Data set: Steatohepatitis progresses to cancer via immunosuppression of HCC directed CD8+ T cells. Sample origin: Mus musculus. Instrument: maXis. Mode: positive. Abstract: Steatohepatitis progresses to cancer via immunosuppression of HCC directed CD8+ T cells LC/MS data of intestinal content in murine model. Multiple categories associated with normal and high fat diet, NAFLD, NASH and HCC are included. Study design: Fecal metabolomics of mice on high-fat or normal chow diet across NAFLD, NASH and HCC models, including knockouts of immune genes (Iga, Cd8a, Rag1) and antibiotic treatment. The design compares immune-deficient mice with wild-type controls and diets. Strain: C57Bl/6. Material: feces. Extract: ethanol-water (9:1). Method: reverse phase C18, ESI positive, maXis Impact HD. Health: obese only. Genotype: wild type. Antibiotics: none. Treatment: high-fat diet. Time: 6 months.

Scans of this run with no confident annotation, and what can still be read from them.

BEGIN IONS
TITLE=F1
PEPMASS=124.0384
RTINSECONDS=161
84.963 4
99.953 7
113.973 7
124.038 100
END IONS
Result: Best ion formula, uncertain: C6H6NO2+. A better scan would help confirm this.

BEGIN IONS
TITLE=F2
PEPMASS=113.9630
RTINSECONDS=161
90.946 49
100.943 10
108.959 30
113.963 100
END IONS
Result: Probably not a sample metabolite as such: iron adduct ion, FeC2H4NO+. A better scan would help confirm this. (p = 0.94)

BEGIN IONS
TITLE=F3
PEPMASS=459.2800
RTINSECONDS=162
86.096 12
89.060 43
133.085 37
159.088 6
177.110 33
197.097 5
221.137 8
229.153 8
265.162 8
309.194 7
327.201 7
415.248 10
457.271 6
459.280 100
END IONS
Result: Small ions: 89.060 C4H9O2+, 86.096 C5H12N+. Often a marker: 89.060 (polyethylene glycol unit), 86.096 (leucine or isoleucine immonium); isomers are possible.

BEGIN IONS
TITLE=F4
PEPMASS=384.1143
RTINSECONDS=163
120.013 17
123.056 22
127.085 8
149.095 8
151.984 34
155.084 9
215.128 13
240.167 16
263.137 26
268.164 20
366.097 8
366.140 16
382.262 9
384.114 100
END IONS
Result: No annotation.

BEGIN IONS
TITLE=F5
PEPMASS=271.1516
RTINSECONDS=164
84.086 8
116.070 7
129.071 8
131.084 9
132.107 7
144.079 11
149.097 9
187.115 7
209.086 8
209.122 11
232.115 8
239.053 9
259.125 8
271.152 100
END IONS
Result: Best ion formula, uncertain: C12H24NaO5+. Another ion of the same compound would help confirm this.

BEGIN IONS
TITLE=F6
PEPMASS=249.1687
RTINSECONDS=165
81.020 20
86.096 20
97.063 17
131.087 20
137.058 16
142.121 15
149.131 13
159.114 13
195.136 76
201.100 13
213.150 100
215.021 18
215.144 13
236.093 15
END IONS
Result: Mass differences fit 3 H2O to 195.136. Small ions: 86.096 C5H12N+. Often a marker: 86.096 (leucine or isoleucine immonium); isomers are possible.

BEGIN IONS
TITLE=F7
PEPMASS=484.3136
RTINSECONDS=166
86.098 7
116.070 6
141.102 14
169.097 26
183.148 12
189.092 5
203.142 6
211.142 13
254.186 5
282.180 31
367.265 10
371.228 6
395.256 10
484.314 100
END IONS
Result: Likely formula C23H41N5O6 ([M+H]+, ion C23H42N5O6+). A better scan would help confirm this. (p = 0.85).
Fragment ions: 484.314 C23H42N5O6+ (precursor); 371.228 C17H31N4O5+ loss of C6H11NO; 282.180 C14H24N3O3+; 254.186 C13H24N3O2+; 211.142 C9H17N5O+•; 203.142 C14H19O+; 183.148 C10H19N2O+; 169.097 C8H13N2O2+; 141.102 C7H13N2O+; 116.070 C5H10NO2+

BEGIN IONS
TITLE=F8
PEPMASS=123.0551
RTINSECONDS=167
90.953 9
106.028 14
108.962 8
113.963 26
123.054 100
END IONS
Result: Likely formula C6H6N2O ([M+H]+, ion C6H7N2O+).

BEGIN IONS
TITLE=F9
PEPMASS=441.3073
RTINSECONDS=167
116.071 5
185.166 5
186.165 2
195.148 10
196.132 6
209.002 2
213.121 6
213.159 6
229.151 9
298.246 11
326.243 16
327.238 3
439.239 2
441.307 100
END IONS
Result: Likely formula C22H40N4O5 ([M+H]+, ion C22H41N4O5+). A better scan would help confirm this. (p = 0.88).
Fragment ions: 441.307 C22H41N4O5+ (precursor); 327.238 C16H31N4O3+ loss of C6H10O2; 326.243 C17H32N3O3+ loss of C5H9NO2; 213.159 C11H21N2O2+; 196.132 C11H18NO2+; 195.148 C11H19N2O+; 116.071 C5H10NO2+

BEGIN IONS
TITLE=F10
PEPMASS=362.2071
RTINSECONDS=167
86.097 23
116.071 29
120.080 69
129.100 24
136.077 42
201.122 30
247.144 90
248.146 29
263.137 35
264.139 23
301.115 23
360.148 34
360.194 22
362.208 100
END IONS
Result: Best ion formula, uncertain: C19H28N3O4+.

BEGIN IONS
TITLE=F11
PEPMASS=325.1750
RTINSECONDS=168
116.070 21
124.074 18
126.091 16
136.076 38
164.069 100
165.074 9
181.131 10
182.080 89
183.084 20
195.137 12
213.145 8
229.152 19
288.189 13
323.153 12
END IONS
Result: Best ion formula, uncertain: C16H25N2O5+. (p = 0.59).
Fragment ions: 195.137 C12H19O2+ loss of C4H6N2O3; 182.080 C9H12NO3+ loss of C7H13NO2; 164.069 C9H10NO2+ loss of C7H15NO3; 136.076 C8H10NO+ loss of C8H15NO4; 126.091 C7H12NO+ loss of C9H13NO4; 116.070 C5H10NO2+

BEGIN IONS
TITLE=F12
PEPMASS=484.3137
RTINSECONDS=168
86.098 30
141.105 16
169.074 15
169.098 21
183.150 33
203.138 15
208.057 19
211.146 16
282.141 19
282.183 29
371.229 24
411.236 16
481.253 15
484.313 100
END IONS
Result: Best ion formula, uncertain: C23H42N5O6+. A better scan would help confirm this.

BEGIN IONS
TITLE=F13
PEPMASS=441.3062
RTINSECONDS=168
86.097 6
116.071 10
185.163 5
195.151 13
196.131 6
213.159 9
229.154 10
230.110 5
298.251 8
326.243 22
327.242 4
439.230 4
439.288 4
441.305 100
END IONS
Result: Likely formula C22H40N4O5 ([M+H]+, ion C22H41N4O5+). (p = 0.89).
Fragment ions: 441.305 C22H41N4O5+ (precursor); 327.242 C21H31N2O+ loss of CH10N2O4; 326.243 C17H32N3O3+ loss of C5H9NO2; 298.251 C21H32N+ loss of CH9N3O5; 229.154 C11H21N2O3+; 213.159 C11H21N2O2+; 196.131 C9H16N4O+•; 185.163 C10H21N2O+; 116.071 C5H10NO2+; 86.097 C5H12N+

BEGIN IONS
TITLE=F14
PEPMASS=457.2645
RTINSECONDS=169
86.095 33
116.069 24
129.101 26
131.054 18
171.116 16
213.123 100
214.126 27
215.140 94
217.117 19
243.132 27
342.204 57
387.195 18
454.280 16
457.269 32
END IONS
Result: Best ion formula, uncertain: C21H37N4O7+. (p = 0.65).
Fragment ions: 457.269 C21H37N4O7+ (precursor); 217.117 C9H17N2O4+; 215.140 C10H19N2O3+; 213.123 C10H17N2O3+; 171.116 C13H15+; 129.101 C6H13N2O+

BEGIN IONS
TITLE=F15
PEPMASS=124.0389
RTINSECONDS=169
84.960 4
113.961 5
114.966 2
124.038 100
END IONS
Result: The ion is C6H6NO2+.

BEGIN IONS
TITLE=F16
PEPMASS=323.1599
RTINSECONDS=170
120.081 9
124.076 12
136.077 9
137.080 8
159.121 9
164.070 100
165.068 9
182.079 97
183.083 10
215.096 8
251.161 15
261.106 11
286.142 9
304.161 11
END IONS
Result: Likely formula C16H22N2O5 ([M+H]+, ion C16H23N2O5+).

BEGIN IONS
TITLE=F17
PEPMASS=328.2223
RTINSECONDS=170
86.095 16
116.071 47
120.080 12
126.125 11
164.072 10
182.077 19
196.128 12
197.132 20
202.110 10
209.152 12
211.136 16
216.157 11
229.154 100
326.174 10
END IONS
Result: Small ions: 120.080 C8H10N+, 116.071 C5H10NO2+, 86.095 C5H12N+. Often a marker: 86.095 (leucine or isoleucine immonium); isomers are possible. Tentative formulas, best first: C16H30N3O4+ (score 0.10, explains 59%).

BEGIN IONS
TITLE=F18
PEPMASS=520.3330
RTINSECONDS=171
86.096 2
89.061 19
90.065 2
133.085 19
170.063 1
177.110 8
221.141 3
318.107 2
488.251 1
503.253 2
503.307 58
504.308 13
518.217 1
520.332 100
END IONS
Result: Likely undecaethylene glycol, OCCOCCOCCOCCOCCOCCOCCOCCOCCOCCOCCO (C22H46O12, [M+NH4]+). A better scan would help confirm this. (p = 0.76).
Fragment ions: 520.332 C22H50NO12+ (precursor); 503.307 C22H47O12+ loss of NH3; 133.085 C6H13O3+ (*CCOCCOCCO)
Candidates for C22H46O12 [M+NH4]+, with the chance of each: undecaethylene glycol, OCCOCCOCCOCCOCCOCCOCCOCCOCCOCCOCCO 0.76; other 0.24

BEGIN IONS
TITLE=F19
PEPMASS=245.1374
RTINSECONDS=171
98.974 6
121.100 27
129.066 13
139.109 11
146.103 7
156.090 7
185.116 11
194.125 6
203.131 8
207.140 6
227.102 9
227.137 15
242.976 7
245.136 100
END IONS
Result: Best ion formula, uncertain: C12H21O5+. Another ion of the same compound would help confirm this.

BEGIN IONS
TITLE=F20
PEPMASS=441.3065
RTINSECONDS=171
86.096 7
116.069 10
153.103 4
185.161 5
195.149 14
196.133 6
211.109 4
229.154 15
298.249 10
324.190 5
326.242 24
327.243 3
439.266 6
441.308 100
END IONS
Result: Best ion formula, uncertain: C22H41N4O5+. (p = 0.75).
Fragment ions: 441.308 C22H41N4O5+ (precursor); 326.242 C17H32N3O3+ loss of C5H9NO2; 324.190 C16H26N3O4+ loss of C6H15NO; 229.154 C11H21N2O3+; 211.109 C13H13N3+•; 196.133 C11H18NO2+; 195.149 C11H19N2O+; 116.069 C5H10NO2+; 86.096 C5H12N+

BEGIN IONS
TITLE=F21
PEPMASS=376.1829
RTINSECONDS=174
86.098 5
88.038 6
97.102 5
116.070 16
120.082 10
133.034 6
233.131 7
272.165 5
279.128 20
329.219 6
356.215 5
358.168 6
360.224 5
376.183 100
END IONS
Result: The ion is C17H27N3NaO5+. Another ion of the same compound would help confirm this.

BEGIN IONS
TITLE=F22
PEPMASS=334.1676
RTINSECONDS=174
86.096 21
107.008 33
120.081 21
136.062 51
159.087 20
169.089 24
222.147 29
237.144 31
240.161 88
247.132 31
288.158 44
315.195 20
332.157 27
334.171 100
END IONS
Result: Small ions: 120.081 C8H10N+, 86.096 C5H12N+. Often a marker: 120.081 (phenylalanine immonium), 86.096 (leucine or isoleucine immonium); isomers are possible.

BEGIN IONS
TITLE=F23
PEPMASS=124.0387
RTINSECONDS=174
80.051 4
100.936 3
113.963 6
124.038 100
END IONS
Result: Best ion formula, uncertain: C6H6NO2+.

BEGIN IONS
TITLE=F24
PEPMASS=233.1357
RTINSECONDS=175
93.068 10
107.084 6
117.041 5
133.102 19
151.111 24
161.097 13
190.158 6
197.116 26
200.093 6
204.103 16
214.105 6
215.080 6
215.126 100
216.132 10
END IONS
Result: Mass differences fit H2O to 215.126, 2 H2O to 197.116. Small ions: 133.102 C10H13+.

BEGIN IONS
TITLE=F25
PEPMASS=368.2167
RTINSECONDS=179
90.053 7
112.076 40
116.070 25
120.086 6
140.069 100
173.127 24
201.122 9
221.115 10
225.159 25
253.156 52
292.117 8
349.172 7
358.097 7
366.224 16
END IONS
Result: Likely formula C18H29N3O5 ([M+H]+, ion C18H30N3O5+). (p = 0.75).
Fragment ions: 253.156 C16H19N3+•; 225.159 C12H21N2O2+ loss of C6H9NO3; 221.115 C11H15N3O2+•; 201.122 C9H17N2O3+ loss of C9H13NO2; 173.127 C8H17N2O2+ loss of C10H13NO3; 140.069 C7H10NO2+; 116.070 C5H10NO2+; 112.076 C6H10NO+

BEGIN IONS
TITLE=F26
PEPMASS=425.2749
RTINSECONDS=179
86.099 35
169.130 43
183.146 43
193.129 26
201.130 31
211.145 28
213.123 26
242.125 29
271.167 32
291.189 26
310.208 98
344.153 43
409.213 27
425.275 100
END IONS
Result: Best ion formula, uncertain: C21H37N4O5+.

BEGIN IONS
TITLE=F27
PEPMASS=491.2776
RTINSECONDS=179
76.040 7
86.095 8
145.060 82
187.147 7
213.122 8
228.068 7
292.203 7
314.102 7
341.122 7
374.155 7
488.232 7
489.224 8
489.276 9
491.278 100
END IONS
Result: Small ions: 145.060 C5H9N2O3+, 86.095 C5H12N+, 76.040 C2H6NO2+.

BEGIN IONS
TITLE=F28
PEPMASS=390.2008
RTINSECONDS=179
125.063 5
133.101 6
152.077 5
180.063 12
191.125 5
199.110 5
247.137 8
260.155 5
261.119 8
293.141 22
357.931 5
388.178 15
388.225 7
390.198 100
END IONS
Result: Best ion formula, uncertain: C18H29N3NaO5+. Another ion of the same compound would help confirm this.

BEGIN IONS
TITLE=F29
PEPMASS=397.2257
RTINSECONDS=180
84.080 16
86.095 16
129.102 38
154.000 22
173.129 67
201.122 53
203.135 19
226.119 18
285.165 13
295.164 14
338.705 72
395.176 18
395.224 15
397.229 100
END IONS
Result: Small ions: 129.102 C6H13N2O+, 86.095 C5H12N+, 84.080 C5H10N+. Often a marker: 86.095 (leucine or isoleucine immonium), 84.080 (lysine or pipecolate immonium); isomers are possible.
